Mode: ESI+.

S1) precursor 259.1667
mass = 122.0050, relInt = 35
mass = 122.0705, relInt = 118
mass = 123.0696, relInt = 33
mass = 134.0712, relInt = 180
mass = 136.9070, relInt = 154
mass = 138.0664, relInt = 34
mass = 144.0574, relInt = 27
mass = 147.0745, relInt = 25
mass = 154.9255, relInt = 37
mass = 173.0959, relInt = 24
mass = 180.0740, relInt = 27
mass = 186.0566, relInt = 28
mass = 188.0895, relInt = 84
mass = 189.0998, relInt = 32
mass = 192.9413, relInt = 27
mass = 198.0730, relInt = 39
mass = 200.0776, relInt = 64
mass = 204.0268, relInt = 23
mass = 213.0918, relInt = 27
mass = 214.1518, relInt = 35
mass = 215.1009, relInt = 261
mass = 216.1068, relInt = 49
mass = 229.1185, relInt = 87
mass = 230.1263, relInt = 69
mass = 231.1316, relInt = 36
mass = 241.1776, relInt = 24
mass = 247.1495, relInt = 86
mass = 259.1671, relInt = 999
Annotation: Small ions: 134.0712 C7H8N3+, 122.0705 C6H8N3+. No formula scored well. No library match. RT = 5.4 min

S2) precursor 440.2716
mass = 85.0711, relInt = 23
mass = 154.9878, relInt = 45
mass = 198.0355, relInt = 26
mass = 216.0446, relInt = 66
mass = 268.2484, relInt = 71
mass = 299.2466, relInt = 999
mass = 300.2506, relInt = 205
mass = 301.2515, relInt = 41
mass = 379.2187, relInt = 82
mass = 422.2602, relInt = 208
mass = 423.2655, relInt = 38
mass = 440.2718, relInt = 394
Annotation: Mass differences fit H2O to 422.2602. No formula scored well. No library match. RT = 5.4 min

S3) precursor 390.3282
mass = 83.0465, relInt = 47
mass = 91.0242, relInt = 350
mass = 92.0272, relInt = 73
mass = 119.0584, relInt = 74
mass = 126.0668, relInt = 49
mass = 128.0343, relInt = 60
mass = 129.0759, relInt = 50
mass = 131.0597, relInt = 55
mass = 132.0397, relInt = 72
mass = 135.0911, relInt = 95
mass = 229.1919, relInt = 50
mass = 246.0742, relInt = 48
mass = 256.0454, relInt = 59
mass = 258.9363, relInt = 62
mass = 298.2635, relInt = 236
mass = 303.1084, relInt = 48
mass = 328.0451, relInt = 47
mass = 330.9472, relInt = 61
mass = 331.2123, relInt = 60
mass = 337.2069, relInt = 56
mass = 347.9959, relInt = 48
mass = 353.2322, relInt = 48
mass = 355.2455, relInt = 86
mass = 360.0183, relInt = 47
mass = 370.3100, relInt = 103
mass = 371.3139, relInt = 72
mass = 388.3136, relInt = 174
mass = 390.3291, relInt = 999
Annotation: Small ions: 135.0911 C8H11N2+, 131.0597 C8H7N2+, 128.0343 C5H6NO3+. No formula scored well. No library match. RT = 5.1 min

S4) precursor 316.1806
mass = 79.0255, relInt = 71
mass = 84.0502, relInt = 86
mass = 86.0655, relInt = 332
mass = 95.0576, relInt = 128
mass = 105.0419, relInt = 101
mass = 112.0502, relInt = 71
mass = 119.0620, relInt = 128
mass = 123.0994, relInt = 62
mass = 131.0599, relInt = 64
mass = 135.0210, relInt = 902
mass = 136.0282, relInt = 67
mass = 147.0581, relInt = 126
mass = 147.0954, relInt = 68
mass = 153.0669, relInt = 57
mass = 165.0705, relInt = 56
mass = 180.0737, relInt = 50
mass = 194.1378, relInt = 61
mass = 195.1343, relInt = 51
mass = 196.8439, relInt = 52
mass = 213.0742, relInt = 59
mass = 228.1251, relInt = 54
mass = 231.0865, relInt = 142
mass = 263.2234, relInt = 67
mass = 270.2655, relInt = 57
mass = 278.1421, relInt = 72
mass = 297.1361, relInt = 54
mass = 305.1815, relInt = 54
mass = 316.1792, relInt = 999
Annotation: Small ions: 131.0599 C8H7N2+, 112.0502 C4H6N3O+. No formula scored well. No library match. RT = 5.4 min

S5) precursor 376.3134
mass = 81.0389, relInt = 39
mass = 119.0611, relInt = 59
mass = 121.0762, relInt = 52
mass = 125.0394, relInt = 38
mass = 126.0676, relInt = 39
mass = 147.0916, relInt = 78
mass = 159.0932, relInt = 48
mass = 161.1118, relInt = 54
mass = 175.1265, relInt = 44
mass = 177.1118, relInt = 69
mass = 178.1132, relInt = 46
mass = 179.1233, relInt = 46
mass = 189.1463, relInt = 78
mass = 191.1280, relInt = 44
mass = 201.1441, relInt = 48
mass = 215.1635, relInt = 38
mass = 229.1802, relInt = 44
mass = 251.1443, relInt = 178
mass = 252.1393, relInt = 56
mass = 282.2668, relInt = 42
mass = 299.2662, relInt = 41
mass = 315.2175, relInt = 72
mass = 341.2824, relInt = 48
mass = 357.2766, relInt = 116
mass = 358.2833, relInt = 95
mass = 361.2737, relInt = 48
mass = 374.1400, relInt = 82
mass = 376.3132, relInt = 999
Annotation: Small ions: 147.0916 C9H11N2+, 121.0762 C7H9N2+. No formula scored well. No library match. RT = 5.5 min

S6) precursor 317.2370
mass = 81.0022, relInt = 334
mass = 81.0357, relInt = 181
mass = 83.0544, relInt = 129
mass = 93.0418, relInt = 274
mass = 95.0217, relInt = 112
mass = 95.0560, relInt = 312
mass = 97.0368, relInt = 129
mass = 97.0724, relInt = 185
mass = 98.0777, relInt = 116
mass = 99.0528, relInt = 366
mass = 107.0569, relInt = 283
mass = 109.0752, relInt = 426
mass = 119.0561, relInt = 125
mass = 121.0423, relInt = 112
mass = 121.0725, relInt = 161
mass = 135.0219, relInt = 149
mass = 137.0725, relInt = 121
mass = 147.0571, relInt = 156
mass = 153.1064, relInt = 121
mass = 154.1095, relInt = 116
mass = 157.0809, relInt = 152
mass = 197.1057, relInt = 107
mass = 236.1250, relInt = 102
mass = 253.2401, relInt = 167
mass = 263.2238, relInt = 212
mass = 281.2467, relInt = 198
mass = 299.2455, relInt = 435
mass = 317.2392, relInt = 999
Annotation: Small ions: 109.0752 C6H9N2+. No formula scored well. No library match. RT = 5.4 min

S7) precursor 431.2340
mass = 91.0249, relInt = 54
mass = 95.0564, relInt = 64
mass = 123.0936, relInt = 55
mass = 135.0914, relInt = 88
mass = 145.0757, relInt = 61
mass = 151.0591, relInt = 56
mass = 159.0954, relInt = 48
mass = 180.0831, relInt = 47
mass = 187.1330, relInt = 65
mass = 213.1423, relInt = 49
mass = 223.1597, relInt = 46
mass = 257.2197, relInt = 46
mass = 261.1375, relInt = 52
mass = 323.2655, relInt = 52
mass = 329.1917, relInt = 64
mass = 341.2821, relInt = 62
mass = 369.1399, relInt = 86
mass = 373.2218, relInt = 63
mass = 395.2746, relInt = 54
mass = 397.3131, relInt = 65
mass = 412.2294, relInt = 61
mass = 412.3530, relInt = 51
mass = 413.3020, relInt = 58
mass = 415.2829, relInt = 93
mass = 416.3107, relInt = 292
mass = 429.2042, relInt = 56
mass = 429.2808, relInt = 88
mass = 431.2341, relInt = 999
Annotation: Small ions: 145.0757 C9H9N2+, 135.0914 C8H11N2+. No formula scored well. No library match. RT = 5.4 min

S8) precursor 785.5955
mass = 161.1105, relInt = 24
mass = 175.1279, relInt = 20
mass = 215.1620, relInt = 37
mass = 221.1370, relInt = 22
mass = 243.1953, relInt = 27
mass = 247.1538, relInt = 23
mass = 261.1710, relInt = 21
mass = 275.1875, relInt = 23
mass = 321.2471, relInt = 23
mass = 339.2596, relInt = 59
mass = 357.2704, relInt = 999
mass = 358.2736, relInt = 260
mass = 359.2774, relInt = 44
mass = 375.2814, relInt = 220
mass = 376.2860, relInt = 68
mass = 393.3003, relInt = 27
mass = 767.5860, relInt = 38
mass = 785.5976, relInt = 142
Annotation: Best ion formula, uncertain: C48H81O8+. Some main peaks are unassigned, so the spectrum may be mixed. RT = 5.2 min

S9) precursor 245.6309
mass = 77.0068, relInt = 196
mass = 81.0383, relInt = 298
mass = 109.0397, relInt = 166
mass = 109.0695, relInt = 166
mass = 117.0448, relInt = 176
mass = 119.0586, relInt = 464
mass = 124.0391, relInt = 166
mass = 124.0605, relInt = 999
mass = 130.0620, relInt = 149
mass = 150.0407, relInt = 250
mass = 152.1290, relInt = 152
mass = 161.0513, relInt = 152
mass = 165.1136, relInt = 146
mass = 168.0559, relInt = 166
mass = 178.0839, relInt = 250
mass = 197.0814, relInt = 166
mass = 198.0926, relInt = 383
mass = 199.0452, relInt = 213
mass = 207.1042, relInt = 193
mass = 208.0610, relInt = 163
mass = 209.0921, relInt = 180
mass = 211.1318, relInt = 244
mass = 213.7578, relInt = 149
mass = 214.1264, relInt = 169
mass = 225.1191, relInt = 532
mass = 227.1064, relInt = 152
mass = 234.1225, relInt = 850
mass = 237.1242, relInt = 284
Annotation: No formula scored well. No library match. RT = 5.2 min

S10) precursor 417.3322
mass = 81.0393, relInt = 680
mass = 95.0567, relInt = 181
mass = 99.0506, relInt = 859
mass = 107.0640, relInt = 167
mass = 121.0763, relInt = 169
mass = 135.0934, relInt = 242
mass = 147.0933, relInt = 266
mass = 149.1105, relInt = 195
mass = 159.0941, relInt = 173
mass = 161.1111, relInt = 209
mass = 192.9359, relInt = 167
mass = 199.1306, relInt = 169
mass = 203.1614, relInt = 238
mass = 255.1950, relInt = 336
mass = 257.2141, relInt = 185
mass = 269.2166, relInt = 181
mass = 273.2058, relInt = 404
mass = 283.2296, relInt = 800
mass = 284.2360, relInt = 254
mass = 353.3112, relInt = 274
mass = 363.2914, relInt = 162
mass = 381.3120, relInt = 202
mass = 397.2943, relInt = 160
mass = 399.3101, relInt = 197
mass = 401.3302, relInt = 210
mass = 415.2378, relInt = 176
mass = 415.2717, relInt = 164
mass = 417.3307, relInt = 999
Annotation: Small ions: 121.0763 C7H9N2+. No formula scored well. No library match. RT = 5.5 min

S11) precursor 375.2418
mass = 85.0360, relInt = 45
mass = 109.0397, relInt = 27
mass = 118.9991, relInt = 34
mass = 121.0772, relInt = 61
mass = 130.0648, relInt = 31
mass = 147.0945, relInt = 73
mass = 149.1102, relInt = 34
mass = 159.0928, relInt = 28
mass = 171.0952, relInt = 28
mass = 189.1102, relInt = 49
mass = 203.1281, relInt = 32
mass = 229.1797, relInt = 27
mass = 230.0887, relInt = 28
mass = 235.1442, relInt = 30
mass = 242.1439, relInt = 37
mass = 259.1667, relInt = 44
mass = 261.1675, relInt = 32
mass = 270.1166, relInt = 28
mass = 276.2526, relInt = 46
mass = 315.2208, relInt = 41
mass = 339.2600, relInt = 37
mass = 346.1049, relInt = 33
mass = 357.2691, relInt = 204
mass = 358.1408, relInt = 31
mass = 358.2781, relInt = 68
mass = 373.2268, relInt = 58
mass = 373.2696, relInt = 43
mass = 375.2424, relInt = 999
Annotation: Small ions: 130.0648 C9H8N+, 109.0397 C5H5N2O+. No formula scored well. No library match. RT = 5.4 min

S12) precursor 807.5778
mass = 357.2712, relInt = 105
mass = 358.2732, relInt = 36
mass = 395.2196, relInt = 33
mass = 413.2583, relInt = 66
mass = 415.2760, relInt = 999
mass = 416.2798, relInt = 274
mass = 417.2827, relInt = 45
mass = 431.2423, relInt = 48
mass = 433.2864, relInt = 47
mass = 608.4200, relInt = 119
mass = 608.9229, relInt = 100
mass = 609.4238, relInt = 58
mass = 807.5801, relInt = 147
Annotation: Ion formula C48H80NaO8+; adduct and structure open. This scan alone may not settle the call. Some main peaks are unassigned, so the spectrum may be mixed. RT = 5.3 min

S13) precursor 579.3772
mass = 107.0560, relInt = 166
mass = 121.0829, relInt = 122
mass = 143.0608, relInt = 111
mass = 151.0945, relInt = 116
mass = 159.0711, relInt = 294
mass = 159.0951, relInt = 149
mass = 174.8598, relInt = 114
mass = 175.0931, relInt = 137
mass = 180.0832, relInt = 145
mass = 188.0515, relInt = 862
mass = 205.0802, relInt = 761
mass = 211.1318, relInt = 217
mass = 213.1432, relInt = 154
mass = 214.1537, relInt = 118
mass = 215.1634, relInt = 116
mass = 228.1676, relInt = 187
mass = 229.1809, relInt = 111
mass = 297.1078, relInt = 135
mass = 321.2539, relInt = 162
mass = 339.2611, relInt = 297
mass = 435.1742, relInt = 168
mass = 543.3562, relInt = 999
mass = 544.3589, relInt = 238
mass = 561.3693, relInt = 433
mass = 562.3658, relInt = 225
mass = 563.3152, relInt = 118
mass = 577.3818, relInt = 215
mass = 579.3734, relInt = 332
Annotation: Best ion formula, uncertain: C30H51N4O7+. RT = 5.4 min

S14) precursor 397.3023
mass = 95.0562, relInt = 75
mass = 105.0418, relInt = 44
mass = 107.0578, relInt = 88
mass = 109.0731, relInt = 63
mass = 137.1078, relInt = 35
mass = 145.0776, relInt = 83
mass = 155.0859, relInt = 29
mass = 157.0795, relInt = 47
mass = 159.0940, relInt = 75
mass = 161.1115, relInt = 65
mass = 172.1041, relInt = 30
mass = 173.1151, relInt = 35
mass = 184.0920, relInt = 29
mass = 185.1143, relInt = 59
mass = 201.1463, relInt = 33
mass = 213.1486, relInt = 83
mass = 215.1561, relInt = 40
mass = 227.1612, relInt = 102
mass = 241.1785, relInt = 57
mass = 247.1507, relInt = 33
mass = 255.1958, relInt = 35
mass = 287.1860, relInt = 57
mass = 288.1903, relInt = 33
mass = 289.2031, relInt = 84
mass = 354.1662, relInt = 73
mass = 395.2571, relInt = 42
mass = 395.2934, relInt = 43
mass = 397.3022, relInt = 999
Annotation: Small ions: 155.0859 C12H11+, 137.1078 C8H13N2+. No formula scored well. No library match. RT = 5.4 min

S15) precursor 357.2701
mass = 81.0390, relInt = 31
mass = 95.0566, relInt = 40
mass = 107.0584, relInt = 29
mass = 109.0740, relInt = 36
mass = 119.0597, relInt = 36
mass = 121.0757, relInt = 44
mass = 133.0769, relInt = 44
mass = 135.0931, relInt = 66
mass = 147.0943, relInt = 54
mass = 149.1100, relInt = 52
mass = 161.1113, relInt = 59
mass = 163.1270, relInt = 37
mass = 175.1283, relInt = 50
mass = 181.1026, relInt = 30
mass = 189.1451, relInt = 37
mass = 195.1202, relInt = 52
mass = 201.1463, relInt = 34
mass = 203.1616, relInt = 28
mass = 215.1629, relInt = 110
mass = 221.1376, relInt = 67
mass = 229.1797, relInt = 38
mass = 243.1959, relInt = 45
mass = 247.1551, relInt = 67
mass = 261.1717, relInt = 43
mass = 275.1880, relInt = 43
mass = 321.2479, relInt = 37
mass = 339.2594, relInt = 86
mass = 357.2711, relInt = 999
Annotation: Mass differences fit 2 H2O to 321.2479. Small ions: 121.0757 C7H9N2+, 119.0597 C7H7N2+. No formula scored well. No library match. RT = 5.3 min

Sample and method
Species: Homo sapiens
MS platform: maXis
Study design: Evaluation of a fecal sampling kit by LC-MS, comparing swab storage solutions of 95% versus 100% ethanol. Kit components (swabs, solutions) and solvents were run as blanks alongside human fecal swab samples.
Treatment: storage in 95% ethanol
Material: feces on swab
Data set: 20200205 FecalKit LCMS Evaluation
